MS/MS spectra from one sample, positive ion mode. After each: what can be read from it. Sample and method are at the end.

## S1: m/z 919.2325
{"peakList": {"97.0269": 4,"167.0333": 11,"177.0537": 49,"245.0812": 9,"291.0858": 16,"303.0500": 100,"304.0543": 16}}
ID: Best ion formula, uncertain: C45H43O21+. Elutes at 1.9 min.
Peak assignments: 97.0269: C5H5O2+; 167.0333: C8H7O4+; 177.0537: C10H9O3+; 245.0812: C14H13O4+; 291.0858: C15H15O6+; 303.0500: C15H11O7+

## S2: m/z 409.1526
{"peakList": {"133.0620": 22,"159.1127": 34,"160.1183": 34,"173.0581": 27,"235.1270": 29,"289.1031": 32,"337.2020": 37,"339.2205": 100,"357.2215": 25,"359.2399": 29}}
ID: Composition C20H26ClN2O5+; not identified further. A better scan would help confirm this. Elutes at 3.8 min.

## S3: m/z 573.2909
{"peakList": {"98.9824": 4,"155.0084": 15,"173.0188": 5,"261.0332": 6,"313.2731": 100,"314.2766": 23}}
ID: Best ion formula, uncertain: C30H47NaO7P+. Another ion of the same compound would help confirm this. Elutes at 5.0 min.
Peak assignments: 313.2731: C19H37O3+

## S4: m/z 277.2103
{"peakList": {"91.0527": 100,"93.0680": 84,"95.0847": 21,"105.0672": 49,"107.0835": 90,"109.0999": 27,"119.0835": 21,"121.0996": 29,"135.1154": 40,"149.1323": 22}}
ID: Best ion formula, uncertain: C16H30NaO2+. Elutes at 5.1 min.
Peak assignments: 149.1323: C11H17+

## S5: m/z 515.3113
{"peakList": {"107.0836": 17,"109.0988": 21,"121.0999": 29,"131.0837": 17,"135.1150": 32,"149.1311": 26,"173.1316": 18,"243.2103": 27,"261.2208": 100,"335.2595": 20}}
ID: Best ion formula, uncertain: C22H48N2O9P+. Another ion of the same compound would help confirm this. Elutes at 5.2 min.
Peak assignments: 107.0836: C8H11+; 121.0999: C9H13+; 131.0837: C10H11+; 135.1150: C10H15+; 149.1311: C11H17+; 173.1316: C13H17+; 243.2103: C18H27+; 261.2208: C18H29O+

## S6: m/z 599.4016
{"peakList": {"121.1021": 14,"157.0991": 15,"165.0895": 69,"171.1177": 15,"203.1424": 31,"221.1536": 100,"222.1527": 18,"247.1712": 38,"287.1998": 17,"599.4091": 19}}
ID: Best ion formula, uncertain: C40H55O4+. Likely class: Prenol lipids. Elutes at 7.2 min.
Peak assignments: 121.1021: C9H13+; 165.0895: C10H13O2+; 171.1177: C13H15+; 203.1424: C14H19O+; 221.1536: C14H21O2+; 247.1712: C16H23O2+; 287.1998: C19H27O2+; 599.4091: C40H55O4+ (precursor)

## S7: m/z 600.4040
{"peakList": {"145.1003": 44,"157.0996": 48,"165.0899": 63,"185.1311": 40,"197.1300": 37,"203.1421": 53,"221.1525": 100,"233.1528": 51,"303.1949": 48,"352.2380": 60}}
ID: A weak lead: LPC 24:4, C32H58NO7P, [M+H]+. A better scan would help confirm this. Elutes at 8.8 min.
Peak assignments: 145.1003: C11H13+; 157.0996: C12H13+; 165.0899: C10H13O2+; 185.1311: C14H17+; 203.1421: C14H19O+; 221.1525: C14H21O2+; 233.1528: C15H21O2+; 303.1949: C19H27O3+

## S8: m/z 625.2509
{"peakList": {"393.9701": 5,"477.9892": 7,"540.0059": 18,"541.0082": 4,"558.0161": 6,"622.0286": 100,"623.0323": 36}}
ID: Best ion formula, uncertain: C36H37N2O8+. A better scan would help confirm this. Some main peaks are unassigned, so the spectrum may be mixed. Elutes at 9.0 min.

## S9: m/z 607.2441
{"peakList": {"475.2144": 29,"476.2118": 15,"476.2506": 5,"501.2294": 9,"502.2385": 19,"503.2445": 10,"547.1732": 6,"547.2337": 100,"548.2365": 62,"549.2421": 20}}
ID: Best ion formula, uncertain: C36H35N2O7+. Another ion of the same compound would help confirm this. Elutes at 9.1 min.
Peak assignments: 476.2118: C28H30NO6+; 502.2385: C34H32NO3+; 547.1732: C34H27O7+ (C2H8N2 lost); 548.2365: C35H34NO5+ (CHNO2 lost)

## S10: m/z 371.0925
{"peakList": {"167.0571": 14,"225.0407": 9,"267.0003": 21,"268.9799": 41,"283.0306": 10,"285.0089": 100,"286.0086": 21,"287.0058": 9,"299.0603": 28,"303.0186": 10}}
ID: Reads as siloxane background ion. Elutes at 10.0 min.

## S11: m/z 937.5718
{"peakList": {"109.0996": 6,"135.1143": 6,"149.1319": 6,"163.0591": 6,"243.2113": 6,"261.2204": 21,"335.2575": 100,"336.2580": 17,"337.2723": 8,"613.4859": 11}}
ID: Best ion formula, uncertain: C51H86O13P+. Another ion of the same compound would help confirm this. Elutes at 11.6 min.
Peak assignments: 109.0996: C8H13+; 149.1319: C11H17+; 163.0591: C6H11O5+; 243.2113: C18H27+; 261.2204: C18H29O+; 335.2575: C21H35O3+; 337.2723: C21H37O3+

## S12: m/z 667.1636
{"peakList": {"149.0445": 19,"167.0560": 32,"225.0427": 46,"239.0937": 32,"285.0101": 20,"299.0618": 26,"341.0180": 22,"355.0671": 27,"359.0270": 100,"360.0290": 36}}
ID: Reads as siloxane background ion. Elutes at 12.6 min.

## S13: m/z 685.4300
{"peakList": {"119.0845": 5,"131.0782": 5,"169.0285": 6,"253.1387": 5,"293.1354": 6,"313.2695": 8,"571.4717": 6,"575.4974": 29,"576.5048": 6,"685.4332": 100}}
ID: Best ion formula, uncertain: C42H63NaO4P+. Another ion of the same compound would help confirm this. Elutes at 13.2 min.

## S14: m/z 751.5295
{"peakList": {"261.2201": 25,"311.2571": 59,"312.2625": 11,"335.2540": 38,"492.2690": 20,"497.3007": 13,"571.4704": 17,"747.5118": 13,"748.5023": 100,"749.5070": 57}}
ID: Best ion formula, uncertain: C43H76O8P+. Elutes at 13.4 min.

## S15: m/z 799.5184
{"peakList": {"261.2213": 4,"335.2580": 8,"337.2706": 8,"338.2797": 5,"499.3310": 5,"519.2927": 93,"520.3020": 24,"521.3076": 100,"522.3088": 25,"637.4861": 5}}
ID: Best ion formula, uncertain: C45H77NaO8P+. Another ion of the same compound would help confirm this. Elutes at 13.4 min.

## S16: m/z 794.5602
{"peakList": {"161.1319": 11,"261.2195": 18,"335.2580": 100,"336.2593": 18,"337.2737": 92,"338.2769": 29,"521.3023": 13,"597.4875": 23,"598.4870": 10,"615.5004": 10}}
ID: Likely the lipid PA 42:6 (C45H77O8P, [M+NH4]+). Elutes at 13.5 min.
Peak assignments: 161.1319: C12H17+; 261.2195: C18H29O+; 335.2580: C21H35O3+; 337.2737: C21H37O3+; 521.3023: C29H46O6P+

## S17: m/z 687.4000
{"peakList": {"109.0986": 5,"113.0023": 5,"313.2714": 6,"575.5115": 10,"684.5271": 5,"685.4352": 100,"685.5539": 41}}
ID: Best ion formula, uncertain: C44H56NaO5+. Another ion of the same compound would help confirm this. Elutes at 13.6 min.

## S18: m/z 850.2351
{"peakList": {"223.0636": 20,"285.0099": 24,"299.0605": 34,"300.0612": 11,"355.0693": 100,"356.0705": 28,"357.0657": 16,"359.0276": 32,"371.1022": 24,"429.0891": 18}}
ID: Reads as siloxane background ion. Elutes at 14.3 min.

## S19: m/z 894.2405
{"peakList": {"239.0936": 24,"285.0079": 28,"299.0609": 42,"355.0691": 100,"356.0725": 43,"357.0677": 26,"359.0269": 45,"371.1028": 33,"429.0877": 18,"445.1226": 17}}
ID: Reads as siloxane background ion. Elutes at 14.3 min.

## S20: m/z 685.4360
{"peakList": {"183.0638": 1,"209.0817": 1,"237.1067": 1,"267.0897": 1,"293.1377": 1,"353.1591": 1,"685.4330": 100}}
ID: Composition C42H63NaO4P+; not identified further. Another ion of the same compound would help confirm this. Elutes at 16.1 min.

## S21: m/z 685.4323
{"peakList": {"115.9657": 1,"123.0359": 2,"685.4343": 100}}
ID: [M+Na]+ of C42H63O4P; best candidate, uncertain: Tris(2,4-di-tert-butylphenyl)phosphate, CC(C)(C)c1ccc(OP(=O)(Oc2ccc(C(C)(C)C)cc2C(C)(C)C)Oc2ccc(C(C)(C)C)cc2C(C)(C)C)c(C(C)(C)C)c1. Another ion of the same compound would help confirm this. Elutes at 16.5 min.

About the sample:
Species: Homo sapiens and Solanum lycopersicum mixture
Instrument: maXis
Preparation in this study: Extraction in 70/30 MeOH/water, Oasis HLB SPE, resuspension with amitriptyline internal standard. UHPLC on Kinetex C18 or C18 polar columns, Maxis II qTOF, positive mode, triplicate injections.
Run details: serum percent: 0; material: mixture of human serum (NIST SRM 1950), human fecal extracts and tomato seedling extract; extract: 70/30 methanol/water, SPE Oasis HLB
Dataset: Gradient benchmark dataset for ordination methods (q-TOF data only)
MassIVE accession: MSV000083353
